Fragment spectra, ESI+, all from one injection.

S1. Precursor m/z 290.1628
69.071: 45 <C5H9+>;
73.030: 75 <C3H5O2+>;
86.098: 80 <C5H12N+>;
96.082: 46 <C6H10N+>;
98.097: 999 <C6H12N+>;
116.108: 248 <C6H14NO+>;
119.071: 52 <C5H11O3+>;
126.094: 45;
130.083: 45;
142.089: 69;
144.103: 428 <C7H14NO2+>;
156.083: 56;
176.063: 66;
176.094: 55 <C7H14NO4+>;
215.026: 43;
233.071: 51;
244.156: 800 <C12H22NO4+>;
245.159: 103
ID: Likely formula C13H23NO6 ([M+H]+, ion C13H24NO6+). Class: Carboxylic acids and derivatives. This scan alone may not settle the call. Estimated probability 0.77. Retention time: 2.7 min.

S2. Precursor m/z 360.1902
70.065: 316 <C4H8N+>;
86.097: 44 <C5H12N+>;
105.034: 678 <C7H5O+>;
106.037: 80;
116.071: 204 <C5H10NO2+>;
120.082: 477 <C8H10N+>;
127.086: 40 <C6H11N2O+>;
163.077: 999 <C10H11O2+>;
164.080: 79;
213.125: 447;
214.130: 65;
217.136: 304 <C13H17N2O+>;
218.140: 72;
229.120: 74;
245.132: 70;
263.141: 102 <C14H19N2O3+>;
302.154: 38;
303.141: 47
ID: Tentatively Pro-Phe-Pro, O=C(NC(Cc1ccccc1)C(=O)N1CCCC1C(=O)O)C1CCCN1 or a related isomer (C19H25N3O4, [M+H]+). Class: Polypeptides. This scan alone may not settle the call. Estimated probability 0.51. Retention time: 2.7 min.
Possible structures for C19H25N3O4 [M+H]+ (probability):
- 51% Pro-Phe-Pro, O=C(NC(Cc1ccccc1)C(=O)N1CCCC1C(=O)O)C1CCCN1
- 7% Phe-Pro-Pro, NC(Cc1ccccc1)C(=O)N1CCCC1C(=O)N1CCCC1C(=O)O
- 42% not listed

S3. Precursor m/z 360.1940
70.066: 421 <C4H8N+>;
86.096: 39;
103.056: 36;
105.035: 262 <C7H5O+>;
116.071: 617 <C5H10NO2+>;
120.082: 749 <C8H10N+>;
121.084: 64;
127.087: 57 <C6H11N2O+>;
148.076: 52 <C9H10NO+>;
163.077: 462;
164.082: 69;
167.082: 148 <C8H11N2O2+>;
213.125: 273;
217.136: 999;
218.140: 110;
245.131: 130 <C14H17N2O2+>;
263.141: 387 <C14H19N2O3+>;
264.144: 65
ID: Composition C19H26N3O4+; not identified further. Class: Polypeptides. Estimated probability 1.00. Retention time: 2.7 min.

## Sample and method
Source: Homo sapiens
Mass spectrometer: maXis
Preparation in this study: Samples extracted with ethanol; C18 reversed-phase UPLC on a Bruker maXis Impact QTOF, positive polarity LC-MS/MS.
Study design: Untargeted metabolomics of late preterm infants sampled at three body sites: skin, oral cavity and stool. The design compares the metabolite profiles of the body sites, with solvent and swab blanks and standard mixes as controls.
Method: C18 RP-UPLC maXis Impact positive mode
Material: oral cavity swab
Clinical group: healthy late preterm infant
Repository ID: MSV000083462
